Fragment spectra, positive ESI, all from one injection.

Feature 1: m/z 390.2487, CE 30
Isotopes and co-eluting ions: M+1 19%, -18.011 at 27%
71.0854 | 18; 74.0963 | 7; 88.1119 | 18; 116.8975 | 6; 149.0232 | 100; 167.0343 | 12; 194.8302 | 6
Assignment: Small ions: 88.1119 C5H14N+, 74.0963 C4H12N+, 71.0854 C5H11+. Formula: undetermined. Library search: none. Retention time: 17.8 min.

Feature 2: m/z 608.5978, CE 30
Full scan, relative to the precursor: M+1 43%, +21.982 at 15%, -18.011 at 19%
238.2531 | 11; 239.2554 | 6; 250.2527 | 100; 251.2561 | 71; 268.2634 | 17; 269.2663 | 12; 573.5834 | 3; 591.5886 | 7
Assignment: Tentatively the lipid Cer 39:0;O3 (C39H79NO4, [M+H-H2O]+). This ion alone may not settle the call. (p = 0.54). Retention time: 17.7 min.
Fragment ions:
- 268.2634 = C17H34NO+
- 250.2527 = C17H32N+
- 238.2531 = C16H32N+

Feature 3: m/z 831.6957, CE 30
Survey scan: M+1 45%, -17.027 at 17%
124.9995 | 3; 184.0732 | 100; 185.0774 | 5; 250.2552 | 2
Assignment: Tentatively the lipid SM 42:1;O3 (C47H95N2O7P, [M+H]+). This scan alone may not settle the call. (p = 0.67). Retention time: 17.7 min.
Fragment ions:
- 184.0732 = C5H15NO4P+

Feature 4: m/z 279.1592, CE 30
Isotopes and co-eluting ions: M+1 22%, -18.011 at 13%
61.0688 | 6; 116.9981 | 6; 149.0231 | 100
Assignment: Ion formula probably C16H23O4+. Class: Benzene and substituted derivatives. (p = 0.89). Retention time: 17.7 min.
Chance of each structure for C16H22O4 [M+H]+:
- Diisobutyl phthalate, CC(C)COC(=O)c1ccccc1C(=O)OCC(C)C (0.26)
- Dibutyl phthalate, CCCCOC(=O)c1ccccc1C(=O)OCCCC (0.06)
- Octyl hydrogen phthalate, CCCCCCCCOC(=O)c1ccccc1C(=O)O (0.05)
- other (0.63)
Fragment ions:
- 149.0231 = C8H5O3+ loss of C8H18O

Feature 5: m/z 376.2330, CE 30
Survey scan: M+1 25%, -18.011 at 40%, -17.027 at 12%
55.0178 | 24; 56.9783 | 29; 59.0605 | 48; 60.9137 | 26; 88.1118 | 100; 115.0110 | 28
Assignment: Ion formula probably C18H34NO7+. This scan alone may not settle the call. Much of the strong signal is not assigned to this ion. Retention time: 17.8 min.

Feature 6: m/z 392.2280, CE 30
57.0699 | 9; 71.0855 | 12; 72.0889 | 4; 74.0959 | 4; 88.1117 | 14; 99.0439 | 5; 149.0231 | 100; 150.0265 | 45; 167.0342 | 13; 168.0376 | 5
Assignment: Ion formula probably C18H34NO8+. The call may need more than this one scan. (p = 0.60) The spectrum may be mixed. Retention time: 17.7 min.
Fragment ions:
- 167.0342 = C8H7O4+
- 149.0231 = C8H5O3+
- 99.0439 = C5H7O2+
- 71.0855 = C5H11+
- 57.0699 = C4H9+

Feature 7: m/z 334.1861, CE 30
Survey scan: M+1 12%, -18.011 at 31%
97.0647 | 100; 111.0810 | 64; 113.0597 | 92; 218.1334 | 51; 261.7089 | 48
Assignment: Likely formula C15H24O7 ([M+NH4]+, ion C15H28NO7+). This scan alone may not settle the call. (p = 0.75). Retention time: 17.7 min.
Fragment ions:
- 113.0597 = C6H9O2+
- 111.0810 = C7H11O+
- 97.0647 = C6H9O+

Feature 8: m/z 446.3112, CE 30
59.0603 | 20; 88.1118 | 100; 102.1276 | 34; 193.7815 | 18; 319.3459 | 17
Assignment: Small ions: 102.1276 C6H16N+, 88.1118 C5H14N+, 59.0603 C2H7N2+. Formula: undetermined. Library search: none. The spectrum may be mixed. Retention time: 17.8 min.

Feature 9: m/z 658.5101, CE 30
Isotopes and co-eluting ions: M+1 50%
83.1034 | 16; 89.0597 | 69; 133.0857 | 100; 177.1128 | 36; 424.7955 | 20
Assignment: Likely formula C33H68O11 ([M+NH4]+, ion C33H72NO11+). (p = 0.72). Retention time: 17.7 min.
Chance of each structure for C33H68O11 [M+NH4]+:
- C13-Alcohol-10-ethoxylate, CCCCCCCCCCCCCOCCOCCOCCOCCOCCOCCOCCOCCOCCOCCO (0.18)
- other (0.82)
Fragment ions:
- 177.1128 = C8H17O4+
- 133.0857 = C6H13O3+
- 89.0597 = C4H9O2+

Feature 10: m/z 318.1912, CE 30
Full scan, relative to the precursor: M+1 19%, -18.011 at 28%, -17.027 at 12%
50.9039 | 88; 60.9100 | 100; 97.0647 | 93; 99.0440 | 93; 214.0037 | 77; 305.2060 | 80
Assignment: Ion formula C15H28NO6+; adduct and structure open. This scan alone may not settle the call. Much of the strong signal is not assigned to this ion. Retention time: 17.7 min.

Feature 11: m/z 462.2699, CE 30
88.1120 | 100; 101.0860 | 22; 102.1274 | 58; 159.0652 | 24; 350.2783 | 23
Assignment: Small ions: 159.0652 C7H11O4+, 102.1274 C6H16N+, 88.1120 C5H14N+. Formula: undetermined. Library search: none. The spectrum may be mixed. Retention time: 17.7 min.

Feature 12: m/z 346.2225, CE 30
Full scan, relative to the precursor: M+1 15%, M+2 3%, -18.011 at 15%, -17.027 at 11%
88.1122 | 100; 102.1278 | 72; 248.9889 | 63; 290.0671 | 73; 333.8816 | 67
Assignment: Ion formula probably C17H32NO6+. This scan alone may not settle the call. Much of the strong signal is not assigned to this ion. Retention time: 17.7 min.

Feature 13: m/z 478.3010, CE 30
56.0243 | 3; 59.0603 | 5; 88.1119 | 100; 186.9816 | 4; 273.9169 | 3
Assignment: Small ions: 88.1119 C5H14N+, 59.0603 C2H7N2+. Formula: undetermined. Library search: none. The spectrum may be mixed. Retention time: 17.8 min.

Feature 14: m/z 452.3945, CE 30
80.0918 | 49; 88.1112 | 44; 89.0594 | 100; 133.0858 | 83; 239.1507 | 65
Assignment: Ion formula probably C24H54NO6+. This scan alone may not settle the call. (p = 0.81) The spectrum may be mixed. Retention time: 17.7 min.

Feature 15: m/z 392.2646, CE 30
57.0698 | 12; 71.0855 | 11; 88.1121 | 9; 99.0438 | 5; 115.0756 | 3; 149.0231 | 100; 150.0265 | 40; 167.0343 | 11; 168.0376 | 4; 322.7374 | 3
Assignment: Ion formula probably C19H38NO7+. This ion alone may not settle the call. (p = 0.56) The spectrum may be mixed. Retention time: 17.7 min.
Fragment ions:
- 167.0343 = C8H7O4+
- 149.0231 = C8H5O3+
- 99.0438 = C5H7O2+
- 88.1121 = C5H14N+
- 71.0855 = C5H11+
- 57.0698 = C4H9+

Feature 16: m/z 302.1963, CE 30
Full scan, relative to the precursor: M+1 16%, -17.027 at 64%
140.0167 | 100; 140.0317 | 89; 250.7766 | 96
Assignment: Ion formula probably C15H28NO5+. This scan alone may not settle the call. Much of the strong signal is not assigned to this ion. Retention time: 17.7 min.

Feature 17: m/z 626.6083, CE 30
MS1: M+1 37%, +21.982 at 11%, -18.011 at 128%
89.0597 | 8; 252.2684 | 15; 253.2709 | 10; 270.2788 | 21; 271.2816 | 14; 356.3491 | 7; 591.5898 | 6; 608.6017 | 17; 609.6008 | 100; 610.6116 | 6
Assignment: Ion formula probably C39H80NO4+. Retention time: 17.7 min.

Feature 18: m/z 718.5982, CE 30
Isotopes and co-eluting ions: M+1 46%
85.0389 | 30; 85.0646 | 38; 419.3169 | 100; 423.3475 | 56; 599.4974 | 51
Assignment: Ion formula probably C44H80NO6+. Retention time: 17.7 min.

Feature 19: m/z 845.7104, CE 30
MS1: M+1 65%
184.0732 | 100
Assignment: Ion formula probably C48H98N2O7P+. (p = 0.71). Retention time: 17.7 min.
Fragment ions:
- 184.0732 = C5H15NO4P+

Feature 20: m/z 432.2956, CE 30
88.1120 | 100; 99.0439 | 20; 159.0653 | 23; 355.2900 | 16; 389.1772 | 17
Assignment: Ion formula probably C22H42NO7+. This scan alone may not settle the call. (p = 0.71) The spectrum may be mixed. Retention time: 17.7 min.
Fragment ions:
- 159.0653 = C7H11O4+
- 99.0439 = C5H7O2+
- 88.1120 = C5H14N+

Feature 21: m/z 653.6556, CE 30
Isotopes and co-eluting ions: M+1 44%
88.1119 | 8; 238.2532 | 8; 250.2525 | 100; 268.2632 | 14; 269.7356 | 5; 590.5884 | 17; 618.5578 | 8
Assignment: Probably Cer 41:1;O2, C41H81NO3, as [M+NH4]+. (p = 0.89). Retention time: 17.8 min.
Fragment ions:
- 268.2632 = C17H34NO+
- 250.2525 = C17H32N+
- 238.2532 = C16H32N+
- 88.1119 = C5H14N+

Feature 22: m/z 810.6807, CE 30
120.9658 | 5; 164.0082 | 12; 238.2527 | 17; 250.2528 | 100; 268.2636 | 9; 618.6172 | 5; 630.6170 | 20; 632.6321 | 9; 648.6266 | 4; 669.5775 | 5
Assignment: Tentatively the lipid HexCer 42:2;O2 (C48H91NO8, [M+H]+). (p = 0.54) The spectrum may be mixed. Retention time: 17.7 min.
Fragment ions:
- 648.6266 = C42H82NO3+ loss of C6H10O5
- 632.6321 = C42H82NO2+ loss of C6H10O6
- 630.6170 = C42H80NO2+ loss of C6H12O6
- 618.6172 = C41H80NO2+ loss of C7H12O6
- 268.2636 = C17H34NO+
- 250.2528 = C17H32N+
- 238.2527 = C16H32N+

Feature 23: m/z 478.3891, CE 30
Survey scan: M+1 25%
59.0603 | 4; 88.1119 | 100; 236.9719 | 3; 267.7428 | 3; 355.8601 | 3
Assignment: Ion formula probably C29H52NO4+. Class: Steroids and steroid derivatives. (p = 0.85). Retention time: 17.7 min.
Fragment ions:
- 88.1119 = C5H14N+

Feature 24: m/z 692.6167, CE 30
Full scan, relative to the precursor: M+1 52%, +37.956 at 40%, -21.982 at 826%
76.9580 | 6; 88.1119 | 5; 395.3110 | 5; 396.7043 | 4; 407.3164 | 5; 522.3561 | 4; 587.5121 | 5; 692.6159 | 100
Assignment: Ion formula C41H83NNaO5+; adduct and structure open. This ion alone may not settle the call. Retention time: 17.7 min.

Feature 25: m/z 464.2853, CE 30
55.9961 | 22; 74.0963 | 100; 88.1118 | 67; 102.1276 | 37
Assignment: Ion formula probably C22H42NO9+. This ion alone may not settle the call. (p = 0.67) The spectrum may be mixed. Retention time: 17.7 min.
Fragment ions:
- 102.1276 = C6H16N+
- 88.1118 = C5H14N+
- 74.0963 = C4H12N+

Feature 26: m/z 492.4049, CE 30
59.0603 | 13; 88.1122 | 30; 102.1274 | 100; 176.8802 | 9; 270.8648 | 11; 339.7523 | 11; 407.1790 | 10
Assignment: Ion formula probably C30H54NO4+. (p = 0.65) The spectrum may be mixed. Retention time: 17.7 min.
Fragment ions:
- 102.1274 = C6H16N+
- 88.1122 = C5H14N+

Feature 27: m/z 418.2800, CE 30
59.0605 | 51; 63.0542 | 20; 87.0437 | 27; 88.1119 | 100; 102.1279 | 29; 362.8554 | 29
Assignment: Small ions: 102.1279 C6H16N+, 88.1119 C5H14N+, 87.0437 C4H7O2+, 59.0605 C2H7N2+. Formula: undetermined. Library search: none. The spectrum may be mixed. Retention time: 17.8 min.

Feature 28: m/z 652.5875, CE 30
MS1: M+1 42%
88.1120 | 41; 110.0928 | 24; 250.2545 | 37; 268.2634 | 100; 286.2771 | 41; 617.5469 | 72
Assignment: Ion formula probably C40H78NO5+. Retention time: 17.7 min.

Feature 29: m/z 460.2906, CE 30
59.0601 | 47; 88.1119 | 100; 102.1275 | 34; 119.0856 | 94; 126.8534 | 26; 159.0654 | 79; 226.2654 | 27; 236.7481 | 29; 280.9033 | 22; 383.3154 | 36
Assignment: Formula candidates: C23H42NO8+ (55% of fragment height). If C23H42NO8+: fragment formulas: 159.0654 C7H11O4+, 119.0856 C9H11+. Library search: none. The spectrum may be mixed. Retention time: 17.8 min.

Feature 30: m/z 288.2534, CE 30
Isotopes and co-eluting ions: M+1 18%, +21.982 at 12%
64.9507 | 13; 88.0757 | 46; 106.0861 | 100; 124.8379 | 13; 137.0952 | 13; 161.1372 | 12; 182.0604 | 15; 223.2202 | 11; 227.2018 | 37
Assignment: Tentatively Lauryl diethanolamide, CCCCCCCCCCCC(=O)N(CCO)CCO or a related isomer (C16H33NO3, [M+H]+). Class: Fatty Acyls. This scan alone may not settle the call. (p = 0.52). Retention time: 17.8 min.
Chance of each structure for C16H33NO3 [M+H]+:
- Lauryl diethanolamide, CCCCCCCCCCCC(=O)N(CCO)CCO (0.52)
- other (0.48)
Fragment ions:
- 137.0952 = C9H13O+ loss of C7H21NO2
- 106.0861 = C4H12NO2+ loss of C12H22O
- 88.0757 = C4H10NO+

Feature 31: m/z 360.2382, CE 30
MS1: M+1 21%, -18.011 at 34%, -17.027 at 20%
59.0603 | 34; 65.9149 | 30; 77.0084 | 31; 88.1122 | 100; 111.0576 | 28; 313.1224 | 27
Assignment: Ion formula probably C18H34NO6+. This scan alone may not settle the call. Much of the strong signal is not assigned to this ion. Retention time: 17.7 min.

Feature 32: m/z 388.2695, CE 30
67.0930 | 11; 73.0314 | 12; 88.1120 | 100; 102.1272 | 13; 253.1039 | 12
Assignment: Ion formula probably C20H38NO6+. This scan alone may not settle the call. (p = 0.88) The spectrum may be mixed. Retention time: 17.7 min.
Fragment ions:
- 102.1272 = C6H16N+
- 88.1120 = C5H14N+

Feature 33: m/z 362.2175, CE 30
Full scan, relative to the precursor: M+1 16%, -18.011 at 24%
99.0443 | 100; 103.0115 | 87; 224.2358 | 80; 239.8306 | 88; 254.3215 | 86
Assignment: Ion formula probably C17H32NO7+. This scan alone may not settle the call. Much of the strong signal is not assigned to this ion. Retention time: 17.7 min.

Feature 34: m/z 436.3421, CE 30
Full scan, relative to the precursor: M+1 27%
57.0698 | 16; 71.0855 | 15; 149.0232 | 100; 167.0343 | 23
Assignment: Likely formula C26H42O4 ([M+NH4]+, ion C26H46NO4+). Class: Benzene and substituted derivatives. (p = 0.93). Retention time: 17.7 min.
Chance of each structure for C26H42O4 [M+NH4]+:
- Dinonyl phthalate, CCCCCCCCCOC(=O)c1ccccc1C(=O)OCCCCCCCCC (0.11)
- Octyl decyl phthalate, CCCCCCCCCCOC(=O)c1ccccc1C(=O)OCCCCCCCC (0.05)
- 1-O-heptyl 2-O-undecyl benzene-1,2-dicarboxylate, CCCCCCCCCCCOC(=O)c1ccccc1C(=O)OCCCCCCC (0.04)
- bis(2-ethylheptyl) benzene-1,2-dicarboxylate, CCCCCC(CC)COC(=O)c1ccccc1C(=O)OCC(CC)CCCCC (0.03)
- other (0.77)
Fragment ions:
- 167.0343 = C8H7O4+
- 149.0232 = C8H5O3+
- 71.0855 = C5H11+
- 57.0698 = C4H9+

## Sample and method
MS platform: Thermo Orbitrap ID-X Tribrid
Study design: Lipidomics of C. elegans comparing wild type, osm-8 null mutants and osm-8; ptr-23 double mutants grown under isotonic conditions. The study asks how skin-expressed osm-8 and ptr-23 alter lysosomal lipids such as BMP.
Run details: method: positive mode lipidomics, C18; run type: pooled QC; material: Worms; chromatography: Reversed phase; Thermo Accucore Vanquish C18+ UHPLC (100 x 2.1mm, 1.5um)
Data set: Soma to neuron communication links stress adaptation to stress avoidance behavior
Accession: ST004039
